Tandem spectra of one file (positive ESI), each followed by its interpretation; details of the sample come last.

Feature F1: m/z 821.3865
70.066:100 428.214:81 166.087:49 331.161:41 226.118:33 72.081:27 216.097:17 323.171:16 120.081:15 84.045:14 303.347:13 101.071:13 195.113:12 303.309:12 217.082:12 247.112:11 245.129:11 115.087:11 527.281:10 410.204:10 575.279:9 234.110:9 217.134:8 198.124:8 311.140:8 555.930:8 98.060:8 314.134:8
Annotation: Small ions: 166.087 C9H12NO2+, 120.081 C8H10N+, 115.087 C5H11N2O+, 101.071 C4H9N2O+, 98.060 C5H8NO+, 84.045 C4H6NO+, 72.081 C4H10N+, 70.066 C4H8N+. RT = 137 s

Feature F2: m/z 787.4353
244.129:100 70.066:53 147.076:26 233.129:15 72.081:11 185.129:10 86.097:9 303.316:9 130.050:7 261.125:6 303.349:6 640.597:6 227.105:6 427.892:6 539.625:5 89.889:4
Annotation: Tentative composition C38H59N8O10+. A better scan would help confirm this. (p = 0.71). RT = 137 s.
Assigned peaks: 70.066 C4H8N+; 72.081 C4H10N+; 86.097 C5H12N+; 130.050 C5H8NO3+; 147.076 C5H11N2O3+; 185.129 C9H17N2O2+; 227.105 C11H11N6+; 233.129 C13H17N2O2+; 244.129 C10H18N3O4+; 261.125 C14H17N2O3+

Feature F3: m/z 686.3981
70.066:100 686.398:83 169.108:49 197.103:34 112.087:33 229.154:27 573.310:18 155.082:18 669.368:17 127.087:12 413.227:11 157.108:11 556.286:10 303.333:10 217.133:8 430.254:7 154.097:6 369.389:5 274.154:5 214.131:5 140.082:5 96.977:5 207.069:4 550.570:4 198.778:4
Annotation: Tentatively CCC(C)C(NC(=O)C1CCCN1C(=O)C(Cc1ccccc1)NC(=O)C1CCCN1C(=O)CNC(=O)C(N)CCCNC(=N)N)C(=O)O or a related isomer (C33H51N9O7, [M+H]+). (p = 0.67). RT = 140 s.
Ranked candidates for C33H51N9O7 [M+H]+: CCC(C)C(NC(=O)C1CCCN1C(=O)C(Cc1ccccc1)NC(=O)C1CCCN1C(=O)CNC(=O)C(N)CCCNC(=N)N)C(=O)O 0.67; none of these 0.33
Assigned peaks: 70.066 C4H8N+; 112.087 C5H10N3+; 127.087 C6H11N2O+; 140.082 C6H10N3O+; 154.097 C7H12N3O+; 155.082 C7H11N2O2+; 157.108 C6H13N4O+; 169.108 C7H13N4O+; 197.103 C8H13N4O2+; 214.131 C8H16N5O2+; 229.154 C11H21N2O3+; 413.227 C16H29N8O5+; 686.398 precursor

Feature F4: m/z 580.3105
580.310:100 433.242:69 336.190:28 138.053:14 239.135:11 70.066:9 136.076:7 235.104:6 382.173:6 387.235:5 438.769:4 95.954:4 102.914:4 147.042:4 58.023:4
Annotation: Likely CC(C)C(N)C(=O)NC(C(=O)N1CCCC1C(=O)N1CCCC1C(=O)NC(Cc1ccccc1)C(=O)O)C(C)C or a close isomer (C29H43N5O6, [M+Na]+). (p = 0.76). RT = 141 s.
Ranked candidates for C29H43N5O6 [M+Na]+: CC(C)C(N)C(=O)NC(C(=O)N1CCCC1C(=O)N1CCCC1C(=O)NC(Cc1ccccc1)C(=O)O)C(C)C 0.76; none of these 0.24
Assigned peaks: 70.066 C4H8N+; 136.076 C8H10NO+; 138.053 C5H9NNaO2+; 147.042 C7H8NaO2+; 235.104 C7H15N4O5+; 239.135 C7H19N4O5+; 336.190 C15H27N3NaO4+; 382.173 C16H24N5O6+; 433.242 C20H34N4NaO5+; 580.310 precursor

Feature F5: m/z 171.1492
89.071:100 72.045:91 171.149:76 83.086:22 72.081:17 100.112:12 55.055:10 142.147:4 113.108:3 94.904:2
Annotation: Ion C9H19N2O+, likely [M+H]+ of C9H18N2O; structure open. (p = 0.89). RT = 142 s.
Ranked candidates for C9H18N2O [M+H]+: 3-Cyclohexyl-1,1-dimethylurea, CN(C)C(=O)NC1CCCCC1 0.28; none of these 0.72
Assigned peaks: 55.055 C4H7+; 72.045 C3H6NO+; 72.081 C4H10N+; 83.086 C6H11+; 89.071 C3H9N2O+; 100.112 C6H14N+; 171.149 precursor

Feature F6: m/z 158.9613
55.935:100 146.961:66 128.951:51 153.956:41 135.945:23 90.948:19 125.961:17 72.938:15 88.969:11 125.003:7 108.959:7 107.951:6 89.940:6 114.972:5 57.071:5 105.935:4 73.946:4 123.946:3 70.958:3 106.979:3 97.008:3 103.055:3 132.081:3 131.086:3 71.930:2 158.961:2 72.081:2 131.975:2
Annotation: Likely inorganic or metal-containing ion. (p = 0.80). RT = 143 s

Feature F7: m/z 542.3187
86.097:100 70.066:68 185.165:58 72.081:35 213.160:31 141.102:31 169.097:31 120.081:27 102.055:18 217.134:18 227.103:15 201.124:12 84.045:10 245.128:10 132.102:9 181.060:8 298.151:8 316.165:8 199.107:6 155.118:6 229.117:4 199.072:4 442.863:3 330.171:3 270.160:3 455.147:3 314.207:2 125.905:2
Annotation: Ion C25H44N5O8+, likely [M+H]+ of C25H43N5O8; structure open. (p = 0.84). RT = 144 s.
Assigned peaks: 70.066 C4H8N+; 72.081 C4H10N+; 84.045 C4H6NO+; 86.097 C5H12N+; 102.055 C4H8NO2+; 120.081 C8H10N+; 132.102 C6H14NO2+; 141.102 C7H13N2O+; 155.118 C8H15N2O+; 169.097 C8H13N2O2+; 181.060 C8H9N2O3+; 185.165 C10H21N2O+; 199.107 C9H15N2O3+; 201.124 C9H17N2O3+; 213.160 C11H21N2O2+; 217.134 C13H17N2O+; 227.103 C10H15N2O4+; 245.128 C14H17N2O2+

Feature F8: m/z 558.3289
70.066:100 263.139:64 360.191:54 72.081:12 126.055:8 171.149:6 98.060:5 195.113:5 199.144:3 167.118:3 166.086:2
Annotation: Likely CC(C)C(N)C(=O)NC(C(=O)N1CCCC1C(=O)N1CCCC1C(=O)NC(Cc1ccccc1)C(=O)O)C(C)C or a close isomer (C29H43N5O6, [M+H]+). (p = 0.78). RT = 145 s.
Ranked candidates for C29H43N5O6 [M+H]+: CC(C)C(N)C(=O)NC(C(=O)N1CCCC1C(=O)N1CCCC1C(=O)NC(Cc1ccccc1)C(=O)O)C(C)C 0.78; none of these 0.22
Assigned peaks: 70.066 C4H8N+; 72.081 C4H10N+; 98.060 C5H8NO+; 126.055 C6H8NO2+; 171.149 C9H19N2O+; 195.113 C10H15N2O2+; 263.139 C14H19N2O3+; 360.191 C19H26N3O4+

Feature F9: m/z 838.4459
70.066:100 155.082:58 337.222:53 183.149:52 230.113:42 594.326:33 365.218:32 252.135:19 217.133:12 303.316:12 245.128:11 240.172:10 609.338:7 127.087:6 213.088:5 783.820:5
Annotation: Tentatively CCC(C)C(NC(=O)C1CCCN1C(=O)CNC(=O)C1CCCN1C(=O)C(Cc1ccccc1)NC(=O)C1CCCN1)C(=O)N1CCCC1C(=O)NC(CC(N)=O)C(=O)O or a related isomer (C41H59N9O10, [M+H]+). (p = 0.51). RT = 145 s.
Ranked candidates for C41H59N9O10 [M+H]+: CCC(C)C(NC(=O)C1CCCN1C(=O)CNC(=O)C1CCCN1C(=O)C(Cc1ccccc1)NC(=O)C1CCCN1)C(=O)N1CCCC1C(=O)NC(CC(N)=O)C(=O)O 0.42; CC(C)CC(NC(=O)C1CCCN1C(=O)CNC(=O)C1CCCN1C(=O)C(Cc1ccccc1)NC(=O)C1CCCN1)C(=O)N1CCCC1C(=O)NC(CC(N)=O)C(=O)O (in silico) 0.03; none of these 0.55
Assigned peaks: 70.066 C4H8N+; 127.087 C6H11N2O+; 155.082 C7H11N2O2+; 183.149 C10H19N2O+; 217.133 C13H17N2O+; 230.113 C9H16N3O4+; 240.172 C12H22N3O2+; 245.128 C14H17N2O2+; 252.135 C12H18N3O3+; 337.222 C16H33O7+; 594.326 C27H44N7O8+

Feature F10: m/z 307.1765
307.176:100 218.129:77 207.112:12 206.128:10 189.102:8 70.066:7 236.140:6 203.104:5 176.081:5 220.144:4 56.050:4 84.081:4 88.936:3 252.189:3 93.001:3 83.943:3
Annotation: Candidate ion formulas, none certain: C15H23N4O3+ 0.29. Small ions: 84.081 C5H10N+, 70.066 C4H8N+, 56.050 C3H6N+. RT = 146 s

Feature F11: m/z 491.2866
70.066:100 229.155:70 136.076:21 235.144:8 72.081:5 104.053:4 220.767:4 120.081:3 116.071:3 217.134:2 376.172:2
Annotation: Tentative composition C25H39N4O6+. (p = 0.89). RT = 147 s.
Assigned peaks: 70.066 C4H8N+; 72.081 C4H10N+; 136.076 C8H10NO+; 229.155 C11H21N2O3+; 235.144 C13H19N2O2+

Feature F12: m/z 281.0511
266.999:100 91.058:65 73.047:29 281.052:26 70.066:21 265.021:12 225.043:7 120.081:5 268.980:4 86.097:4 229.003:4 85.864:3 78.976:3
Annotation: Likely siloxane background ion. (p = 0.95). RT = 147 s

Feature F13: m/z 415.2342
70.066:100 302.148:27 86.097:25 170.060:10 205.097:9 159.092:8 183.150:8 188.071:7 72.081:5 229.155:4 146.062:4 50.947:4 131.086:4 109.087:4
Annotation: Tentatively CCC(C)C(N)C(=O)N1CCCC1C(=O)NC(Cc1c[nH]c2ccccc12)C(=O)O or a related isomer (C22H30N4O4, [M+H]+). Class: Carboxylic acids and derivatives. (p = 0.52). RT = 150 s.
Ranked candidates for C22H30N4O4 [M+H]+: CC(C)CC(N)C(=O)N1CCCC1C(=O)NC(Cc1c[nH]c2ccccc12)C(=O)O 0.17; CCC(C)C(N)C(=O)N1CCCC1C(=O)NC(Cc1c[nH]c2ccccc12)C(=O)O 0.06; none of these 0.77
Assigned peaks: 70.066 C4H8N+; 72.081 C4H10N+; 86.097 C5H12N+; 131.086 C10H11+; 159.092 C10H11N2+; 170.060 C11H8NO+; 183.150 C10H19N2O+; 188.071 C11H10NO2+; 205.097 C11H13N2O2+; 229.155 C11H21N2O3+

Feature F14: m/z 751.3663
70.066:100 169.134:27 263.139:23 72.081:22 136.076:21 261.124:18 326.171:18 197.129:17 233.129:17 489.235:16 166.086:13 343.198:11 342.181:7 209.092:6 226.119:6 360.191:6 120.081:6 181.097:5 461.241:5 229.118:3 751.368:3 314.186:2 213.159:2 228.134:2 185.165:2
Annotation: Tentatively CC(C)C(NC(=O)C1CCCN1C(=O)C(N)Cc1ccc(O)cc1)C(=O)NC(CCC(=O)O)C(=O)N1CCCC1C(=O)NC(Cc1ccccc1)C(=O)O or a related isomer (C38H50N6O10, [M+H]+). Class: Carboxylic acids and derivatives. (p = 0.63). RT = 152 s.
Ranked candidates for C38H50N6O10 [M+H]+: CC(C)C(NC(=O)C1CCCN1C(=O)C(N)Cc1ccc(O)cc1)C(=O)NC(CCC(=O)O)C(=O)N1CCCC1C(=O)NC(Cc1ccccc1)C(=O)O 0.63; none of these 0.37
Assigned peaks: 70.066 C4H8N+; 72.081 C4H10N+; 120.081 C8H10N+; 136.076 C8H10NO+; 166.086 C9H12NO2+; 169.134 C9H17N2O+; 181.097 C9H13N2O2+; 197.129 C10H17N2O2+; 209.092 C10H13N2O3+; 226.119 C10H16N3O3+; 233.129 C13H17N2O2+; 261.124 C14H17N2O3+; 263.139 C14H19N2O3+; 326.171 C15H24N3O5+; 342.181 C19H24N3O3+; 461.241 C23H33N4O6+; 489.235 C24H33N4O7+; 751.368 precursor

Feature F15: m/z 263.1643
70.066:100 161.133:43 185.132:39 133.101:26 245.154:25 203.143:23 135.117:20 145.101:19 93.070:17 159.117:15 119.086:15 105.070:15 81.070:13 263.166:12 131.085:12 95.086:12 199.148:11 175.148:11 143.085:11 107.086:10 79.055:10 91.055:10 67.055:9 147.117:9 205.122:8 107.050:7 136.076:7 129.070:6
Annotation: Precursor loses H2O to 245.154, C2H4O2 to 203.143, CH2O2 + H2O to 199.148. Small ions: 161.133 C12H17+, 159.117 C12H15+, 147.117 C11H15+, 145.101 C11H13+, 143.085 C11H11+, 135.117 C10H15+, 133.101 C10H13+, 131.085 C10H11+, 129.070 C10H9+, 119.086 C9H11+, 107.086 C8H11+, 107.050 C7H7O+, 105.070 C8H9+, 95.086 C7H11+, 93.070 C7H9+, 91.055 C7H7+, 81.070 C6H9+, 70.066 C4H8N+, 67.055 C5H7+. RT = 153 s

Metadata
The study covers: Botrytis cinerea, Bacillus subtilis
Acquired on: Q Exactive HF
Sample: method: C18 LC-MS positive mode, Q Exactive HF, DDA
Project: Botrytis-Bacillus - Interaction
Repository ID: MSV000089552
